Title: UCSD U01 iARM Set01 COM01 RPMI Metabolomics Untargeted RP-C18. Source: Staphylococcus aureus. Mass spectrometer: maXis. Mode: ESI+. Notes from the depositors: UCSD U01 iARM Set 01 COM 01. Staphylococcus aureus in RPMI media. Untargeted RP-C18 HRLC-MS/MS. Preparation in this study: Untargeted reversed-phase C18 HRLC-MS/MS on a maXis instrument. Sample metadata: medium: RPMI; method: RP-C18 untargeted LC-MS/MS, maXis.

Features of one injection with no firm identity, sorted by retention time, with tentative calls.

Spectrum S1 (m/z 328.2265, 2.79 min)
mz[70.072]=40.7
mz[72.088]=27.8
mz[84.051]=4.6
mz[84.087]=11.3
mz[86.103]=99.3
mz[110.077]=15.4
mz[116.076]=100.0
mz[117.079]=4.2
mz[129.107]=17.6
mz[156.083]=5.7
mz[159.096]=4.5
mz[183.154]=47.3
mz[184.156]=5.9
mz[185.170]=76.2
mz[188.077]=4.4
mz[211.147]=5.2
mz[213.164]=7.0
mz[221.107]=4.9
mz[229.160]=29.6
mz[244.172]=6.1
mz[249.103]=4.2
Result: Best ion formula, uncertain: C16H30N3O4+. Much of the strong signal is not assigned to this ion.

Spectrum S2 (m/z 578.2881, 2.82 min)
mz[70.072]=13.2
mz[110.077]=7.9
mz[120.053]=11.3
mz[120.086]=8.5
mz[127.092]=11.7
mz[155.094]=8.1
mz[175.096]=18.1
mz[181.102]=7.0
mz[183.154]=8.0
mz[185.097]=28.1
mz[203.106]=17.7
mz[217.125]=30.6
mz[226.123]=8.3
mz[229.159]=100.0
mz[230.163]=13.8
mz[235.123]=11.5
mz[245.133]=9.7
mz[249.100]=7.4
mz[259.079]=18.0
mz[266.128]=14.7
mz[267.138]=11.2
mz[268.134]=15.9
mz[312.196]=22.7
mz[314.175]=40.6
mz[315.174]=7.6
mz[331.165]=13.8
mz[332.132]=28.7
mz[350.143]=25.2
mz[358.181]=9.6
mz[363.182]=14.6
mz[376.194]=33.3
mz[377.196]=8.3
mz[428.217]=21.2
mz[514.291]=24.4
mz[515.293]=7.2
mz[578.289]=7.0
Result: Likely formula C24H43N5O9S ([M+H]+, ion C24H44N5O9S+). A better scan would help confirm this. (p = 0.81).
Assigned peaks: 578.289 C24H44N5O9S+ precursor; 350.143 C14H24NO9+; 332.132 C14H22NO8+; 331.165 C10H27N4O6S+; 229.159 C16H21O+; 217.125 C11H21O2S+; 203.106 C13H15O2+; 185.097 C13H13O+; 155.094 C6H11N4O+

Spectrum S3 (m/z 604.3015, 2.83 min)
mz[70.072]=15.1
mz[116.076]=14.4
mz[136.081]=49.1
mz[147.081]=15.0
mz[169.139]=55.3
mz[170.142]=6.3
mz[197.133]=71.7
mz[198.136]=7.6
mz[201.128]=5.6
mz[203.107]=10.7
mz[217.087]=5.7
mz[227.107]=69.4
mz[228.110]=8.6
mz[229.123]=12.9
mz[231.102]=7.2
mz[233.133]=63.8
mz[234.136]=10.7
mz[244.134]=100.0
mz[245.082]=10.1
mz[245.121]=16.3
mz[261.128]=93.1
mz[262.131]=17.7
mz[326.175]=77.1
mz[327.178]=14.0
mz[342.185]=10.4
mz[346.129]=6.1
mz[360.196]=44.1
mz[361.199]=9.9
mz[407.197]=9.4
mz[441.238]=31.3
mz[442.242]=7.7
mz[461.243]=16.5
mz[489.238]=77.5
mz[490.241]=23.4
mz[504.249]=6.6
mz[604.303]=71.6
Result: [M+H]+ of C29H41N5O9; probably beta-casochemotide-1, CC(C)C(NC(=O)C1CCCN1C(=O)C(N)Cc1ccc(O)cc1)C(=O)NC(CCC(=O)O)C(=O)N1CCCC1C(=O)O or a near isomer. Likely class: Polypeptides. (p = 0.72).
Assigned peaks: 604.303 C29H42N5O9+ precursor; 504.249 C24H34N5O7+; 326.175 C20H24NO3+; 261.128 C19H17O+; 244.134 C15H18NO2+; 233.133 C18H17+; 231.102 C14H15O3+; 229.123 C15H17O2+; 227.107 C15H15O2+; 217.087 C13H13O3+; 203.107 C13H15O2+; 201.128 C14H17O+; 197.133 C15H17+; 147.081 C10H11O+
Possible structures for C29H41N5O9 [M+H]+ (probability): beta-casochemotide-1, CC(C)C(NC(=O)C1CCCN1C(=O)C(N)Cc1ccc(O)cc1)C(=O)NC(CCC(=O)O)C(=O)N1CCCC1C(=O)O, p=0.72; other, p=0.28

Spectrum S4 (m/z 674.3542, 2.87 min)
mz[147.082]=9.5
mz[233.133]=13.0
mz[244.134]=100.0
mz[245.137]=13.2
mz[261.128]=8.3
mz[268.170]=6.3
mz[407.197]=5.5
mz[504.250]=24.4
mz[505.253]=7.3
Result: Tentatively CC(N)C(=O)NC(C(=O)N1CCCC1C(=O)NC(Cc1ccc(O)cc1)C(=O)N1CCCC1C(=O)NC(CCC(N)=O)C(=O)O)C(C)C or a related isomer (C32H47N7O9, [M+H]+). (p = 0.51).
Assigned peaks: 268.170 C18H22NO+; 261.128 C19H17O+; 244.134 C15H18NO2+; 233.133 C18H17+; 147.082 C10H11O+
Possible structures for C32H47N7O9 [M+H]+ (probability): CC(N)C(=O)NC(C(=O)N1CCCC1C(=O)NC(Cc1ccc(O)cc1)C(=O)N1CCCC1C(=O)NC(CCC(N)=O)C(=O)O)C(C)C, p=0.51; other, p=0.49

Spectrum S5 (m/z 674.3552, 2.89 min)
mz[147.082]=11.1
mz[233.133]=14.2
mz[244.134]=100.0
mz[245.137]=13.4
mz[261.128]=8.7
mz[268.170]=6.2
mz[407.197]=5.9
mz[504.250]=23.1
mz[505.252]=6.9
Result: Tentatively CC(N)C(=O)NC(C(=O)N1CCCC1C(=O)NC(Cc1ccc(O)cc1)C(=O)N1CCCC1C(=O)NC(CCC(N)=O)C(=O)O)C(C)C or a related isomer (C32H47N7O9, [M+H]+). (p = 0.51).
Assigned peaks: 268.170 C18H22NO+; 261.128 C19H17O+; 244.134 C15H18NO2+; 233.133 C18H17+; 147.082 C10H11O+
Possible structures for C32H47N7O9 [M+H]+ (probability): CC(N)C(=O)NC(C(=O)N1CCCC1C(=O)NC(Cc1ccc(O)cc1)C(=O)N1CCCC1C(=O)NC(CCC(N)=O)C(=O)O)C(C)C, p=0.51; other, p=0.49

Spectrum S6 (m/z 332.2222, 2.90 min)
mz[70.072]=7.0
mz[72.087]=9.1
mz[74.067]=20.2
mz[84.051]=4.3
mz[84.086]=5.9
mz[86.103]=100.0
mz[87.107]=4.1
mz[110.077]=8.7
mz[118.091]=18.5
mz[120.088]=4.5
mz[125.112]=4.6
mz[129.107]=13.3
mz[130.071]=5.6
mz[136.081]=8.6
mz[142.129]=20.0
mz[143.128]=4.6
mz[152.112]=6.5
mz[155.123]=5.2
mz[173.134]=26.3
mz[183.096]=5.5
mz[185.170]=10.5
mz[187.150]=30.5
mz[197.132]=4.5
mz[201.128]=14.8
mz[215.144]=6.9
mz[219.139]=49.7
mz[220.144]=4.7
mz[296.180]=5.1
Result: Best ion formula, uncertain: C15H30N3O5+. Much of the strong signal is not assigned to this ion.

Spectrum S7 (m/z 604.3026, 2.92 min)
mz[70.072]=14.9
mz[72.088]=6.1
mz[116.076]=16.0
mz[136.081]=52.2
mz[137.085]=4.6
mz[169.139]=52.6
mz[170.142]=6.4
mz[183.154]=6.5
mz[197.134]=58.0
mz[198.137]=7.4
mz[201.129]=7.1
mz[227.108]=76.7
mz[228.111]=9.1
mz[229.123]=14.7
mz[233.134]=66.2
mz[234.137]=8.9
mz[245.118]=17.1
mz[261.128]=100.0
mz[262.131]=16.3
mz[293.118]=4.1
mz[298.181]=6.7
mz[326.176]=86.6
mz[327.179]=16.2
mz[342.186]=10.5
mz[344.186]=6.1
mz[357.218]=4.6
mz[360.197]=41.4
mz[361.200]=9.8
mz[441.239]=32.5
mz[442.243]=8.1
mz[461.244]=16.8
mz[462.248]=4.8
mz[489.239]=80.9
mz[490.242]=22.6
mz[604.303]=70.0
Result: Tentatively beta-casochemotide-1, CC(C)C(NC(=O)C1CCCN1C(=O)C(N)Cc1ccc(O)cc1)C(=O)NC(CCC(=O)O)C(=O)N1CCCC1C(=O)O or a related isomer (C29H41N5O9, [M+H]+). Likely class: Polypeptides. A better scan would help confirm this. (p = 0.68).
Assigned peaks: 604.303 C29H42N5O9+ precursor; 344.186 C20H26NO4+; 342.186 C12H28N3O8+; 326.176 C20H24NO3+; 298.181 C19H24NO2+; 293.118 C19H17O3+; 261.128 C19H17O+; 245.118 C15H17O3+; 233.134 C18H17+; 229.123 C15H17O2+; 227.108 C15H15O2+; 201.129 C14H17O+; 197.134 C15H17+
Possible structures for C29H41N5O9 [M+H]+ (probability): beta-casochemotide-1, CC(C)C(NC(=O)C1CCCN1C(=O)C(N)Cc1ccc(O)cc1)C(=O)NC(CCC(=O)O)C(=O)N1CCCC1C(=O)O, p=0.68; other, p=0.32

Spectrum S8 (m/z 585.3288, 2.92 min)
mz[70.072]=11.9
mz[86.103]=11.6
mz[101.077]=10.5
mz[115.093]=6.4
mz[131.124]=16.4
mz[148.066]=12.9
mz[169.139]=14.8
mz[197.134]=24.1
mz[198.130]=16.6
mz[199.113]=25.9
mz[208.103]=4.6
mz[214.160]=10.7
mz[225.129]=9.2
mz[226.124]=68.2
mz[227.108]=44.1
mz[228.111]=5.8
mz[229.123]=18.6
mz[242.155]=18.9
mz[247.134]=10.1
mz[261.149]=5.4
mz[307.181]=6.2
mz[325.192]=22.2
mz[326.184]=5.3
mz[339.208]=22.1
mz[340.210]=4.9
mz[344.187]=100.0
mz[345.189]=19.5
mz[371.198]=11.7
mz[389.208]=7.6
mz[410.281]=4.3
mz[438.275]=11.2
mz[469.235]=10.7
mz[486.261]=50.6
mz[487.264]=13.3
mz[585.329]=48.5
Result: Best ion formula, uncertain: C26H45N6O9+. A better scan would help confirm this. (p = 0.70).
Assigned peaks: 585.329 C26H45N6O9+ precursor; 344.187 C20H26NO4+; 307.181 C20H23N2O+; 247.134 C15H19O3+; 242.155 C16H20NO+; 229.123 C15H17O2+; 226.124 C15H16NO+; 214.160 C15H20N+; 208.103 C5H14N5O4+; 199.113 C14H15O+; 198.130 C14H16N+; 197.134 C15H17+

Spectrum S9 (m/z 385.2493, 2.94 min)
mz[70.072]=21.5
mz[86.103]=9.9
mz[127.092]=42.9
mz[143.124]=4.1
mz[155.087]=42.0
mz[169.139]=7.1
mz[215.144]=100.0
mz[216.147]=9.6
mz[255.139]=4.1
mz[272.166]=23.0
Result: Likely formula C18H32N4O5 ([M+H]+, ion C18H33N4O5+). Likely class: Polypeptides. A better scan would help confirm this. (p = 0.89).
Assigned peaks: 272.166 C17H22NO2+; 215.144 C15H19O+; 155.087 C12H11+
Possible structures for C18H32N4O5 [M+H]+ (probability): CC(C)CC(N)C(=O)NCC(=O)N1CCCC1C(=O)NC(C(=O)O)C(C)C (in silico), p=0.08; CCC(C)C(N)C(=O)NCC(=O)N1CCCC1C(=O)NC(C(=O)O)C(C)C (in silico), p=0.06; other, p=0.86

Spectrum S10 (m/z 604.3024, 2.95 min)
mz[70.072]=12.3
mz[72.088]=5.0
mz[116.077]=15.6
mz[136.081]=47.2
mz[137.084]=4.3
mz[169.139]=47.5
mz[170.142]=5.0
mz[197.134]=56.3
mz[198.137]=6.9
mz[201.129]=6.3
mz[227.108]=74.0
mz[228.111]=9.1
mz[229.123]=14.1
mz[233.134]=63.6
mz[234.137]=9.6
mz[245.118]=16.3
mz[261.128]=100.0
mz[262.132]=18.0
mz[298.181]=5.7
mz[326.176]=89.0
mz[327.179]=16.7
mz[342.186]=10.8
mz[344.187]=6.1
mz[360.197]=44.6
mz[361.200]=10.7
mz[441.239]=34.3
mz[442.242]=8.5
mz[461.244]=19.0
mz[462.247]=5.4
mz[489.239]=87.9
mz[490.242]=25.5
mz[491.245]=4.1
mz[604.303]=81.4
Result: [M+H]+ of C29H41N5O9; probably beta-casochemotide-1, CC(C)C(NC(=O)C1CCCN1C(=O)C(N)Cc1ccc(O)cc1)C(=O)NC(CCC(=O)O)C(=O)N1CCCC1C(=O)O or a near isomer. Likely class: Polypeptides. (p = 0.73).
Assigned peaks: 604.303 C29H42N5O9+ precursor; 344.187 C20H26NO4+; 342.186 C12H28N3O8+; 326.176 C20H24NO3+; 298.181 C19H24NO2+; 261.128 C19H17O+; 245.118 C15H17O3+; 233.134 C18H17+; 229.123 C15H17O2+; 227.108 C15H15O2+; 201.129 C14H17O+; 197.134 C15H17+
Possible structures for C29H41N5O9 [M+H]+ (probability): beta-casochemotide-1, CC(C)C(NC(=O)C1CCCN1C(=O)C(N)Cc1ccc(O)cc1)C(=O)NC(CCC(=O)O)C(=O)N1CCCC1C(=O)O, p=0.73; other, p=0.27

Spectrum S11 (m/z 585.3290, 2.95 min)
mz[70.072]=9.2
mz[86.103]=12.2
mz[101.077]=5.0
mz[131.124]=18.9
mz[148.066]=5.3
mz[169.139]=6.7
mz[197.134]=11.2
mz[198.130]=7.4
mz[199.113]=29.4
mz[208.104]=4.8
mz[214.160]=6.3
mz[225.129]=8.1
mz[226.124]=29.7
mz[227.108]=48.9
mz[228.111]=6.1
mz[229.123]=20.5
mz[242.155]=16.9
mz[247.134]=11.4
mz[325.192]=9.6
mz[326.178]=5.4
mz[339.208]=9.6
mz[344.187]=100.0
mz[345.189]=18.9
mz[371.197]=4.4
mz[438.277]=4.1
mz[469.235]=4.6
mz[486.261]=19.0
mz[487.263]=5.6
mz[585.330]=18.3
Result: Best ion formula, uncertain: C26H45N6O9+. A better scan would help confirm this. (p = 0.70).
Assigned peaks: 585.330 C26H45N6O9+ precursor; 344.187 C20H26NO4+; 247.134 C15H19O3+; 242.155 C16H20NO+; 226.124 C15H16NO+; 214.160 C15H20N+; 208.104 C5H14N5O4+; 199.113 C14H15O+

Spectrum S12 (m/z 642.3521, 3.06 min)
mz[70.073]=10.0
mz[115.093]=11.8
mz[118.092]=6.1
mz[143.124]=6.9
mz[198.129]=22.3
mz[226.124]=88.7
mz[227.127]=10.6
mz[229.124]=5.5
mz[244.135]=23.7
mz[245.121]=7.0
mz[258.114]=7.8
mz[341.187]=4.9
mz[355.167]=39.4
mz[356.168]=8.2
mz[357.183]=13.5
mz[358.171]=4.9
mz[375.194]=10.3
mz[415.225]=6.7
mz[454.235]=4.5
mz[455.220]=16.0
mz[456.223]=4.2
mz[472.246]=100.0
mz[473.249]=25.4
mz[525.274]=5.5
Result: Likely formula C28H47N7O10 ([M+H]+, ion C28H48N7O10+). A better scan would help confirm this. (p = 0.91).
Assigned peaks: 472.246 C25H34N3O6+; 455.220 C25H31N2O6+

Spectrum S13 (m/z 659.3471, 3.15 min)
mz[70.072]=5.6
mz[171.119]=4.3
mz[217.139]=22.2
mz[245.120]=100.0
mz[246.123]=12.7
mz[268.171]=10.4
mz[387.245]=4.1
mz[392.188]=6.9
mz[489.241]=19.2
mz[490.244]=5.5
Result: [M+H]+ of C32H46N6O9; probably CC(NC(=O)C(N)C(C)C)C(=O)N1CCCC1C(=O)NC(Cc1ccccc1)C(=O)N1CCCC1C(=O)NC(CCC(=O)O)C(=O)O or a near isomer. Likely class: Carboxylic acids and derivatives. (p = 0.79).
Assigned peaks: 392.188 C24H26NO4+; 268.171 C18H22NO+; 217.139 C7H17N6O2+
Possible structures for C32H46N6O9 [M+H]+ (probability): CC(NC(=O)C(N)C(C)C)C(=O)N1CCCC1C(=O)NC(Cc1ccccc1)C(=O)N1CCCC1C(=O)NC(CCC(=O)O)C(=O)O, p=0.79; other, p=0.21

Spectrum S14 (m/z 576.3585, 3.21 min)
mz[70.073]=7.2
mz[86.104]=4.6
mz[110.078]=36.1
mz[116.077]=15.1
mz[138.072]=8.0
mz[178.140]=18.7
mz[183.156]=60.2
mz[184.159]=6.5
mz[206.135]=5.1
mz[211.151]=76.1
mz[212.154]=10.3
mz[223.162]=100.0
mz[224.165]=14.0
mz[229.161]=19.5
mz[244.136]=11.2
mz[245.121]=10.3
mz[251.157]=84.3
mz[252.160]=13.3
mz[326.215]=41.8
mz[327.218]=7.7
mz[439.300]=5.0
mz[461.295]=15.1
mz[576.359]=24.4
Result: Likely formula C28H45N7O6 ([M+H]+, ion C28H46N7O6+). A better scan would help confirm this. (p = 0.77).
Assigned peaks: 251.157 C17H19N2+; 229.161 C16H21O+
Possible structures for C28H45N7O6 [M+H]+ (probability): CC(C)CC(NC(=O)C1CCCN1C(=O)C(CC(C)C)NC(=O)C(N)Cc1cnc[nH]1)C(=O)N1CCCC1C(=O)O, p=0.28; CCC(C)C(NC(=O)C1CCCN1C(=O)C(NC(=O)C(N)Cc1cnc[nH]1)C(C)CC)C(=O)N1CCCC1C(=O)O (in silico), p=0.03; other, p=0.69

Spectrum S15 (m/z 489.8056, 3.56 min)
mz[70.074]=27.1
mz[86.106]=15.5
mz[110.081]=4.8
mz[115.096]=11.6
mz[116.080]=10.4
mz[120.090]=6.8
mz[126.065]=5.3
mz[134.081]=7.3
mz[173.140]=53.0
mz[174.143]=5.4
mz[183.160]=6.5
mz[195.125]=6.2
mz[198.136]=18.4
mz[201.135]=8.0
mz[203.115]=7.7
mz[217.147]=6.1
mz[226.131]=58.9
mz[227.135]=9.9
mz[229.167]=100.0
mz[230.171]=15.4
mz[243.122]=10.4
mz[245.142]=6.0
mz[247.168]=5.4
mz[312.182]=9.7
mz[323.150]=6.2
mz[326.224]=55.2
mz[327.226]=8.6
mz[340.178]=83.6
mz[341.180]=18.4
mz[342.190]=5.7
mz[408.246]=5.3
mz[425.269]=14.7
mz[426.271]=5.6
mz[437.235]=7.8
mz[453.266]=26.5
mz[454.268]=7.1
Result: No confident formula. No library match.
